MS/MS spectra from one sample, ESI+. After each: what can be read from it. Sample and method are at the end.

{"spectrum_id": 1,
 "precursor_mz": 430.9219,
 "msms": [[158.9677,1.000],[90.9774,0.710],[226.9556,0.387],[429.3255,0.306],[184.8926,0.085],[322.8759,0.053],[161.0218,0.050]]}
Reads as inorganic or metal-containing ion. Confidence 0.80. Elutes at 581 s.

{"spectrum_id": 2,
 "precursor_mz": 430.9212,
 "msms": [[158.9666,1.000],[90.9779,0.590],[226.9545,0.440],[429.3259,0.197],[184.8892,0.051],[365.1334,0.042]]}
Reads as inorganic or metal-containing ion. A better scan would help confirm this. Confidence 0.66. Elutes at 614 s.

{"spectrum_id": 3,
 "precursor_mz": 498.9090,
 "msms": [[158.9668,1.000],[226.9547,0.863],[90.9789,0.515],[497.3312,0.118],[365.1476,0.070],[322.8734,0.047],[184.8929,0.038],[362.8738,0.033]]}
Reads as inorganic or metal-containing ion. Confidence 0.80. Elutes at 602 s.

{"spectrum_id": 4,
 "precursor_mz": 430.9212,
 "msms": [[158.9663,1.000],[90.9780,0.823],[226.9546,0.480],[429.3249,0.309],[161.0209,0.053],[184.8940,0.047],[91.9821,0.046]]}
Reads as inorganic or metal-containing ion. Confidence 0.80. Elutes at 617 s.

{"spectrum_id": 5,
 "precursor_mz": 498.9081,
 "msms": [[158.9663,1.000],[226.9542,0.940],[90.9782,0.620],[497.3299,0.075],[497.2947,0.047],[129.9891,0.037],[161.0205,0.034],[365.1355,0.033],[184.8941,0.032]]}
Probably not a sample metabolite as such: salt cluster ion, C7H3O10F6Na6+. Confidence 0.96. Elutes at 629 s.

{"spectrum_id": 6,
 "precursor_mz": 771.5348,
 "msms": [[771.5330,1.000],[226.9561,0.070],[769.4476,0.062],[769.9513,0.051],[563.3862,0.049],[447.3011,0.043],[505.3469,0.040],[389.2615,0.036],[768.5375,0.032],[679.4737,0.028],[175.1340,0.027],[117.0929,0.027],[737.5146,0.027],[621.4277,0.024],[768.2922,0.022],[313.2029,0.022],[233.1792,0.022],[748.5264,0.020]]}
Low-mass fragments fit 117.0929 C6H13O2+. Elutes at 581 s.

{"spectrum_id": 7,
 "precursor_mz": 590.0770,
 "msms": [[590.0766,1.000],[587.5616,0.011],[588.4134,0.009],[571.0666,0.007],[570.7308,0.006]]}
Reads as inorganic or metal-containing ion. A better scan would help confirm this. Confidence 0.78. Elutes at 611 s.

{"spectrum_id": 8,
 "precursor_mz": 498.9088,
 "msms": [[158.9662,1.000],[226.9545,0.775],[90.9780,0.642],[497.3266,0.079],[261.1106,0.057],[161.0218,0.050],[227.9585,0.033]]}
Reads as inorganic or metal-containing ion. Confidence 0.80. Elutes at 627 s.

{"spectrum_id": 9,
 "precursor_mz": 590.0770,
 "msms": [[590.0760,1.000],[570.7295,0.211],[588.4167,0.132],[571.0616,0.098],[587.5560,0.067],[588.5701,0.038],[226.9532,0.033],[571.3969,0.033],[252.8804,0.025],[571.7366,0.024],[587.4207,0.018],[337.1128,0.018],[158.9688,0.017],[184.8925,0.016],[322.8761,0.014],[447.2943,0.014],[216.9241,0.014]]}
Reads as inorganic or metal-containing ion. Confidence 0.80. Elutes at 608 s.

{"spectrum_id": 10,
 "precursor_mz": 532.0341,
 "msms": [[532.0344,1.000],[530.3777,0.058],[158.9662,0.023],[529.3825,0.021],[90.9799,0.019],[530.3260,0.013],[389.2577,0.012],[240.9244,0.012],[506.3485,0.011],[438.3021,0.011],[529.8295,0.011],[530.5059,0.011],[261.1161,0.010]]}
Reads as inorganic or metal-containing ion. A better scan would help confirm this. Confidence 0.70. Elutes at 576 s.

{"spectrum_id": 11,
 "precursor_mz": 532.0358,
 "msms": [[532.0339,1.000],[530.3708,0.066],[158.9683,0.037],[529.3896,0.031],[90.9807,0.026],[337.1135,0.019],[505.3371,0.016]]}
Reads as inorganic or metal-containing ion. A better scan would help confirm this. Confidence 0.65. Elutes at 575 s.

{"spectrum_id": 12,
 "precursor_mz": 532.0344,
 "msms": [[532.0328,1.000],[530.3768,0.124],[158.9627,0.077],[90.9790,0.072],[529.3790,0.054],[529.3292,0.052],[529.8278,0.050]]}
Reads as inorganic or metal-containing ion. A better scan would help confirm this. Confidence 0.71. Elutes at 573 s.

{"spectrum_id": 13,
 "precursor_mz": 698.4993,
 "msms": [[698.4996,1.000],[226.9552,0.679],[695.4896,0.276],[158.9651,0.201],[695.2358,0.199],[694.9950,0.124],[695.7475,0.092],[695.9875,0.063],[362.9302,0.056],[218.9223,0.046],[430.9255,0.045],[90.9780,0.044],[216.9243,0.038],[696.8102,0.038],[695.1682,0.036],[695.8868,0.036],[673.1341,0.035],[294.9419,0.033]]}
Reads as inorganic or metal-containing ion. A better scan would help confirm this. Confidence 0.76. Elutes at 621 s.

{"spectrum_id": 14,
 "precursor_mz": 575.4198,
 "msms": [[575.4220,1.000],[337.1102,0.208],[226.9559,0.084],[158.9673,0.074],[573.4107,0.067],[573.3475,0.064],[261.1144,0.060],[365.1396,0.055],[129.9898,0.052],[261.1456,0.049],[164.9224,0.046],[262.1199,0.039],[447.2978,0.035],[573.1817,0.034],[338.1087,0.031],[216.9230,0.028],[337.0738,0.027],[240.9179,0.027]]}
Unassigned. Elutes at 621 s.

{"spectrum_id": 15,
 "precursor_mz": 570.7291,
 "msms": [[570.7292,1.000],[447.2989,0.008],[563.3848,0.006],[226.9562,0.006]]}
Reads as inorganic or metal-containing ion. A better scan would help confirm this. Confidence 0.77. Elutes at 600 s.

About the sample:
Organism or sample type: Homo sapiens
Mass spectrometer: impact
Method: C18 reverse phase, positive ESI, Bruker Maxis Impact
Clinical group: type 1 diabetes
Material: feces
Extract: methanol-water (1:1)
Project: SEED Grants - - Fecal
Accession: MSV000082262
